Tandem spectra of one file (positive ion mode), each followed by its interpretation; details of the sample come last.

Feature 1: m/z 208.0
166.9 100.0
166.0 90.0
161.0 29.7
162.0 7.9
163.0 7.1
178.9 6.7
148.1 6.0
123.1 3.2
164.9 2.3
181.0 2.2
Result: Reads as inorganic or metal-containing ion. This scan alone may not settle the call. Estimated probability 0.73. Observed at 1208 s.

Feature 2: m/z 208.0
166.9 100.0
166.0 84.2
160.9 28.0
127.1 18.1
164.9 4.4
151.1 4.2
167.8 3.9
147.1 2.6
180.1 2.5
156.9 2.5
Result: Reads as inorganic or metal-containing ion. This scan alone may not settle the call. Estimated probability 0.78. Observed at 1206 s.

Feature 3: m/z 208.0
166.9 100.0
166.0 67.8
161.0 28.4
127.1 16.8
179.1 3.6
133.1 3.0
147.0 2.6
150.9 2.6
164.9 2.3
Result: Reads as inorganic or metal-containing ion. This scan alone may not settle the call. Estimated probability 0.78. Observed at 1205 s.

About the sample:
Sample origin: Thalassiosira pseudonana
Acquired on: Thermo Scientific LTQ FT Ultra
Extract: 90:10 water:acetonitrile
Method: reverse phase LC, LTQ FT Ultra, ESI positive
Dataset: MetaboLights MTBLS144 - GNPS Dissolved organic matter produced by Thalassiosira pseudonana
